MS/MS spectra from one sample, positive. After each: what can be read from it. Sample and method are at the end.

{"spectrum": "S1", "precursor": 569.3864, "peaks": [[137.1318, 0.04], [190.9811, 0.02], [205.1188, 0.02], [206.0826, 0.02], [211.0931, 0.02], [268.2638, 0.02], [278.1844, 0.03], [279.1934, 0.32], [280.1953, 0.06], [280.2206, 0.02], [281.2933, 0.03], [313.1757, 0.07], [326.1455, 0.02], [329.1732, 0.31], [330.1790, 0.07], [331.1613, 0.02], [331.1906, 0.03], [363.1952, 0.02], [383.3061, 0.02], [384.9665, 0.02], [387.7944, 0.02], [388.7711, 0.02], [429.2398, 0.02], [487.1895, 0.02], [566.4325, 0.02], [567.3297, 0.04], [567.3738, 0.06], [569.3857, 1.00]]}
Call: Tentative composition C35H53O6+. A better scan would help confirm this. RT = 466 s.
Peak assignments: m/z 137.1318 C10H17+; m/z 279.1934 C17H27O3+; m/z 329.1732 C20H25O4+; m/z 331.1906 C20H27O4+; m/z 569.3857 precursor
Candidates for C35H52O6 [M+H]+, with the chance of each: CC(C)=CCCC1(C)C(CC=C(C)C)CC2(CC=C(C)C)C(=O)C3=C(OC(C(C)(C)O)C3O)C1(C(=O)C(C)C)C2=O: 0.21; CC(C)=CCCC1(C)C(CC=C(C)C)CC2(CC=C(C)C)C(=O)C1(C(=O)C(C)C)C(=O)C1=C2OC(C(C)(C)O)C1O: 0.04; other: 0.75

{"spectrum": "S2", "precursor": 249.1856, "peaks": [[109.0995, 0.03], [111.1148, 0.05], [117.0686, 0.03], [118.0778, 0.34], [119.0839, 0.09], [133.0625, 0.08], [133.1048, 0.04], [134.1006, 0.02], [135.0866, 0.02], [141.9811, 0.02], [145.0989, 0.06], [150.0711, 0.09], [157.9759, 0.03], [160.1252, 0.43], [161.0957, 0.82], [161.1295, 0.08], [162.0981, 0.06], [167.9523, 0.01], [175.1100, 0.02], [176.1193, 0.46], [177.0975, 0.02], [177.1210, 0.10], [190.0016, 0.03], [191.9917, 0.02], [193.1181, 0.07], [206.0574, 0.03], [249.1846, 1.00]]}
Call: Likely formula C16H24O2 ([M+H]+, ion C16H25O2+). A better scan would help confirm this. RT = 467 s.
Peak assignments: m/z 118.0778 C9H10+•; m/z 160.1252 C12H16+•; m/z 161.0957 C11H13O+ (C5H12O lost); m/z 176.1193 C12H16O+•; m/z 249.1846 precursor

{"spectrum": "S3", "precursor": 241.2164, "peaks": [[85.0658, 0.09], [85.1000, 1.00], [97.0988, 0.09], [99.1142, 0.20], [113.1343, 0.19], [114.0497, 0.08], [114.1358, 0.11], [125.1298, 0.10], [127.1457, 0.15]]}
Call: The ion is C15H29O2+. A better scan would help confirm this. RT = 467 s.
Peak assignments: m/z 85.0658 C5H9O+; m/z 85.1000 C6H13+

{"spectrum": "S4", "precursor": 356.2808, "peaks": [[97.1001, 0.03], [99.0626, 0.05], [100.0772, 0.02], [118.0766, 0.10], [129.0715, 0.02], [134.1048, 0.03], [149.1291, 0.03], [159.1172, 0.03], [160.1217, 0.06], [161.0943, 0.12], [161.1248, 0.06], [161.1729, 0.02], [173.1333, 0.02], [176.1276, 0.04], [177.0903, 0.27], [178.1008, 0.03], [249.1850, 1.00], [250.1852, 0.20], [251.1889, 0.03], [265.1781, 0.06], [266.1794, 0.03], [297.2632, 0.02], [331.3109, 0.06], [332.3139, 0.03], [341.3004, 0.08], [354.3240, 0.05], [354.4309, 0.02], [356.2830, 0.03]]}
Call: Likely formula C20H34O4 ([M+NH4]+, ion C20H38NO4+). Some main peaks are unassigned, so the spectrum may be mixed. RT = 467 s

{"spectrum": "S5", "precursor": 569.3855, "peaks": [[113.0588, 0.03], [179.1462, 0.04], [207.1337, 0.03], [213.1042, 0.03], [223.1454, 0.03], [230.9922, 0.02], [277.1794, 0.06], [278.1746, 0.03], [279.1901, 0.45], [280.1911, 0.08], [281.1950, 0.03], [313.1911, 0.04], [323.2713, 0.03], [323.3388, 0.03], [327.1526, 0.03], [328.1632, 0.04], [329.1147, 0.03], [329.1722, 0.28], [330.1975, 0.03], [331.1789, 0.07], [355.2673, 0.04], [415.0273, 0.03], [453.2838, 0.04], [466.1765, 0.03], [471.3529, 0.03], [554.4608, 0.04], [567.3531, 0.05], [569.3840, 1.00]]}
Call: Tentative composition C35H53O6+. A better scan would help confirm this. RT = 467 s

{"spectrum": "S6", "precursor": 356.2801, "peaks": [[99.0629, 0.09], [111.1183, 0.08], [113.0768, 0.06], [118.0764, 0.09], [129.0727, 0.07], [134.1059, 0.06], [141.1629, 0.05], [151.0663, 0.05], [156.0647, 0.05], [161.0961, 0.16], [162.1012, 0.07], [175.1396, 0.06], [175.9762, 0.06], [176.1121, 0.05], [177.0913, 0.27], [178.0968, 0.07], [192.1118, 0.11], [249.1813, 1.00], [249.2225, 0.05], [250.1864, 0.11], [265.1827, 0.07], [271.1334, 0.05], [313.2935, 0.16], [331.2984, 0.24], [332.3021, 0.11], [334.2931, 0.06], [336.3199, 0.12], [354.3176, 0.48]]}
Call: Tentative composition C20H38NO4+. A better scan would help confirm this. Some main peaks are unassigned, so the spectrum may be mixed. RT = 469 s

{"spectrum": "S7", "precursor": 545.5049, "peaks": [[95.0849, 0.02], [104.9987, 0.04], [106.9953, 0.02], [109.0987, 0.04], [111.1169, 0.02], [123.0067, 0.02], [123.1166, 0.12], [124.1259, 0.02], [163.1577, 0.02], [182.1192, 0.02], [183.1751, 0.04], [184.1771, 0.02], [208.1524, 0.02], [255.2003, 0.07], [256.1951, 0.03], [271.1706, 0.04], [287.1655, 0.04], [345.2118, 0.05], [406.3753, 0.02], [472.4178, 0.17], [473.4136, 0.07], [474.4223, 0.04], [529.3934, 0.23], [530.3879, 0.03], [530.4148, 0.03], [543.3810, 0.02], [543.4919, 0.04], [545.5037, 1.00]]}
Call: Small ions: 123.1166 C9H15+, 111.1169 C8H15+, 95.0849 C7H11+. RT = 470 s

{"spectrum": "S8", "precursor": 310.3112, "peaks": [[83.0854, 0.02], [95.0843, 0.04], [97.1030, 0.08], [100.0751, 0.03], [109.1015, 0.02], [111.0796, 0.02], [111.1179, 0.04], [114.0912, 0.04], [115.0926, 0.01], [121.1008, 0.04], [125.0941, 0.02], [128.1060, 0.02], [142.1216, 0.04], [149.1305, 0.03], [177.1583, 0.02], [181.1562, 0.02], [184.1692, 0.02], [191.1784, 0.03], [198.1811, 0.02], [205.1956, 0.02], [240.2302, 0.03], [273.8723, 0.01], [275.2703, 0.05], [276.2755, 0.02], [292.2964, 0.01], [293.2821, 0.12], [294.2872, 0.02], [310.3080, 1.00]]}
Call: Likely the lipid FA 20:1 amide (C20H39NO, [M+H]+). RT = 472 s

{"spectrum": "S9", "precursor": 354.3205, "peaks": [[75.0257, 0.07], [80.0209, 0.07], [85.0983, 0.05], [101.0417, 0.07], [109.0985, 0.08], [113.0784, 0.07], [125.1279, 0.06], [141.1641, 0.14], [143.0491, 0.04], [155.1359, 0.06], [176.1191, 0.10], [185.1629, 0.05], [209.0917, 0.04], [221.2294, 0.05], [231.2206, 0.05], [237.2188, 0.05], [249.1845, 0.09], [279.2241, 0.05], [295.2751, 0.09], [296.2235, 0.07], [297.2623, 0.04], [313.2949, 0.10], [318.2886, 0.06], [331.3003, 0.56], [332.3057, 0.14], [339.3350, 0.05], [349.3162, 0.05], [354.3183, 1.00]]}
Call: Small ions: 141.1641 C10H21+. RT = 474 s

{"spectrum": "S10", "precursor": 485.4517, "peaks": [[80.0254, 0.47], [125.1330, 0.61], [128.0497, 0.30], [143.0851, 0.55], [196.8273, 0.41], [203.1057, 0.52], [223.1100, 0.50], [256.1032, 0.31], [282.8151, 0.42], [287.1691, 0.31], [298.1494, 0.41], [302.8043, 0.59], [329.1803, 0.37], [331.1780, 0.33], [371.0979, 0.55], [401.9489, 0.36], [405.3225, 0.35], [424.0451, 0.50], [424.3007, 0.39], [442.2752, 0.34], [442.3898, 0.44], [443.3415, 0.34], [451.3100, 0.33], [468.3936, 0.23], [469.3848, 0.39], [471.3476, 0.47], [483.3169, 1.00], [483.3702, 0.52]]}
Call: Small ions: 143.0851 C11H11+, 128.0497 C9H6N+, 125.1330 C9H17+. RT = 475 s

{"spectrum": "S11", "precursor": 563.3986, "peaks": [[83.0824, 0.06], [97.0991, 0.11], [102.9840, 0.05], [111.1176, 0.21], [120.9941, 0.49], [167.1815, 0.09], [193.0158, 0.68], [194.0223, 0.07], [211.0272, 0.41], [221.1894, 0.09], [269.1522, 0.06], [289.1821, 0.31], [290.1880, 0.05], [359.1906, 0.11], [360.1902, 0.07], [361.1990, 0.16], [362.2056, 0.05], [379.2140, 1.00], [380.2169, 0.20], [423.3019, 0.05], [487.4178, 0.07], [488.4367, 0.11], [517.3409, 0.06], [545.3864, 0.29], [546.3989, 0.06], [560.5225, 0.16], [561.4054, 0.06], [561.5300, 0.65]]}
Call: Likely formula C30H58O7S ([M+H]+, ion C30H59O7S+). RT = 478 s.
Peak assignments: m/z 102.9840 C3H3O2S+; m/z 111.1176 C8H15+; m/z 193.0158 C6H9O5S+; m/z 211.0272 C6H11O6S+; m/z 221.1894 C15H25O+; m/z 269.1522 C18H21O2+; m/z 289.1821 C15H29O3S+; m/z 379.2140 C18H35O6S+; m/z 545.3864 C30H57O6S+ (H2O lost)

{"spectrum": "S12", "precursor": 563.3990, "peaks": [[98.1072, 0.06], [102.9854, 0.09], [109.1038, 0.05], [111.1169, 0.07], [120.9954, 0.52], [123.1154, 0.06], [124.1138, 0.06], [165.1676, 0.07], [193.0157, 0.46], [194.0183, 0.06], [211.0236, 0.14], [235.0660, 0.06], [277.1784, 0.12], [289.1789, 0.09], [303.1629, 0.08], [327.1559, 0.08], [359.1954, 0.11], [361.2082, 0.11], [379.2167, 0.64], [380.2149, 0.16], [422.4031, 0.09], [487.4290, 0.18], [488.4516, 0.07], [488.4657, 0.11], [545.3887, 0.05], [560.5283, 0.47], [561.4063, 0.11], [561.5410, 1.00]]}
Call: Likely formula C30H58O7S ([M+H]+, ion C30H59O7S+). RT = 480 s

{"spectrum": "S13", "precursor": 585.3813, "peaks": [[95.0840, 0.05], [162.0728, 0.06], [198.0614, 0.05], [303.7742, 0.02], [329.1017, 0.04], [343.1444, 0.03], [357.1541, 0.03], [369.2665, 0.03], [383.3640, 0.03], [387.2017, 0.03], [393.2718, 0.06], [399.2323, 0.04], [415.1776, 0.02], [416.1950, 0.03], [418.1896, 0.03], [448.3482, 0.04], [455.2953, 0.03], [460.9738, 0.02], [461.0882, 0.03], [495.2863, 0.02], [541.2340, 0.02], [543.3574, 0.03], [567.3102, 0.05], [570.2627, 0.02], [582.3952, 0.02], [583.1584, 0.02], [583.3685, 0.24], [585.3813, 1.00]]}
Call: Tentative composition C30H58NaO7S+. Another ion of the same compound would help confirm this. RT = 480 s

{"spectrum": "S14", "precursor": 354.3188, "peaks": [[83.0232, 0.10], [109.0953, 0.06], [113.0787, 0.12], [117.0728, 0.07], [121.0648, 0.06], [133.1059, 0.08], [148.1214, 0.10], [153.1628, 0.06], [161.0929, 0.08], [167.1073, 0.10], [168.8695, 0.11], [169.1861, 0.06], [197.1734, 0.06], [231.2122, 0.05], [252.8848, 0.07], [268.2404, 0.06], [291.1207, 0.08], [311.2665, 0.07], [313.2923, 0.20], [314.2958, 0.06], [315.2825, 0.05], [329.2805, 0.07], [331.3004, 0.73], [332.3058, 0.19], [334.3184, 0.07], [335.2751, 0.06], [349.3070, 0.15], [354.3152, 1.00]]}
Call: Small ions: 153.1628 C11H21+, 83.0232 C3H3N2O+. RT = 481 s

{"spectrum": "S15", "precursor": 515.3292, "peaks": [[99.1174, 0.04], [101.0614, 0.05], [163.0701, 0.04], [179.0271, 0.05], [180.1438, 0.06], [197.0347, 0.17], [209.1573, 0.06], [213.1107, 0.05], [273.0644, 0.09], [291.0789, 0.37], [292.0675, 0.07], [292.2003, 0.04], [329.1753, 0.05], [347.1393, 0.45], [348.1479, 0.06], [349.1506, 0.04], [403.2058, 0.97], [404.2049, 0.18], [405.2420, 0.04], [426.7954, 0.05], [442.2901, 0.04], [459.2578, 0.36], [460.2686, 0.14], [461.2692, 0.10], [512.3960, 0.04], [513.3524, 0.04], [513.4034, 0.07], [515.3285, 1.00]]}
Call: Likely formula C31H47O4P ([M+H]+, ion C31H48O4P+). RT = 484 s.
Peak assignments: m/z 99.1174 C7H15+; m/z 197.0347 C9H10O3P+; m/z 291.0789 C15H16O4P+; m/z 347.1393 C19H24O4P+; m/z 403.2058 C23H32O4P+; m/z 515.3285 precursor
Candidates for C31H47O4P [M+H]+, with the chance of each: CC(=O)CP(=O)(Oc1ccc(C(C)(C)C)cc1C(C)(C)C)Oc1ccc(C(C)(C)C)cc1C(C)(C)C (in silico): 0.06; CC(C)(C)c1cc2c(c(C(C)(C)C)c1)OP(=O)(O)Oc1c(cc(C(C)(C)C)cc1C(C)(C)C)CCC2: 0.06; other: 0.88

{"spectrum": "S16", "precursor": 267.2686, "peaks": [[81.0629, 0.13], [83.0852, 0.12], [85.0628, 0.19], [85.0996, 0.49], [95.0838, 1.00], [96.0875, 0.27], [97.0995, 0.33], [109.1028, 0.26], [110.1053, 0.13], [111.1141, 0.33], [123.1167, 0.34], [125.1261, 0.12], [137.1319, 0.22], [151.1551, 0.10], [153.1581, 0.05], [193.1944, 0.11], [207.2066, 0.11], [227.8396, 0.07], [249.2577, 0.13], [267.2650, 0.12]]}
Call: The ion is C18H35O+. A better scan would help confirm this. Some main peaks are unassigned, so the spectrum may be mixed. RT = 484 s

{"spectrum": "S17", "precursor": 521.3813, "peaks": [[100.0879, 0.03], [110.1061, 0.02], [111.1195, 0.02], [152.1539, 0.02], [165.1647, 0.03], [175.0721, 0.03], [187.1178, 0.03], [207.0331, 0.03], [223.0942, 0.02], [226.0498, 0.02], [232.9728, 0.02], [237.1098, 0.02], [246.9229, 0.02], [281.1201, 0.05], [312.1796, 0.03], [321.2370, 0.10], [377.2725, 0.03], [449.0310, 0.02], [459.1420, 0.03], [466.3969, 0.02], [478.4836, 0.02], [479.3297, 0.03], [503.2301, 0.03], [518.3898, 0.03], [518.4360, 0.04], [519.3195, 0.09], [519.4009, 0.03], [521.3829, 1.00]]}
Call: Small ions: 165.1647 C12H21+. RT = 484 s

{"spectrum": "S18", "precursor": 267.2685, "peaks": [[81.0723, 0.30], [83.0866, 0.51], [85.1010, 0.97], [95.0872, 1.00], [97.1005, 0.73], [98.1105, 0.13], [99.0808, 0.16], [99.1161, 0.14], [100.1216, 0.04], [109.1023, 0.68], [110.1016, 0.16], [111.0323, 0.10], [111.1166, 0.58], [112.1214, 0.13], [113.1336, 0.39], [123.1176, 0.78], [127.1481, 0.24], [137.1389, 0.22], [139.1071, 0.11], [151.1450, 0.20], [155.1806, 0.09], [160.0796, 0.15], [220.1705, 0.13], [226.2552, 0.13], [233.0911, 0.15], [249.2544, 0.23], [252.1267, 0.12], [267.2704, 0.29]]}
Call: The ion is C18H35O+. A better scan would help confirm this. RT = 486 s

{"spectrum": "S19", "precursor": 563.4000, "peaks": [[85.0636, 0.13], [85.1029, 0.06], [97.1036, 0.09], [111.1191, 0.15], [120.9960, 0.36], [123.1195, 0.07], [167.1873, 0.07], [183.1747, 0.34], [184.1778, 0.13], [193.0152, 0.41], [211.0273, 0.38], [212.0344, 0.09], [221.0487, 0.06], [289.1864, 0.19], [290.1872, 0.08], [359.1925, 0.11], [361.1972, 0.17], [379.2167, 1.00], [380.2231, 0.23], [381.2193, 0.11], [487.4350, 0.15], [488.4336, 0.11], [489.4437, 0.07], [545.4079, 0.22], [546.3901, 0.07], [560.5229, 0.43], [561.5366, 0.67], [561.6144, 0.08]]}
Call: Likely formula C30H58O7S ([M+H]+, ion C30H59O7S+). A better scan would help confirm this. RT = 489 s.
Peak assignments: m/z 85.0636 C5H9O+; m/z 120.9960 C3H5O3S+; m/z 183.1747 C12H23O+; m/z 193.0152 C6H9O5S+; m/z 211.0273 C6H11O6S+; m/z 221.0487 C8H13O5S+; m/z 379.2167 C18H35O6S+; m/z 487.4350 C29H59O5+ (CO2S lost)

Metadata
Source: Homo sapiens
MS platform: maXis
Sample: dentition stage: Mixed; clinical group: healthy, caries free; material: saliva; extract: methanol-water (4:1); method: C18 reverse phase, ESI positive, maXis
Title: Children Saliva
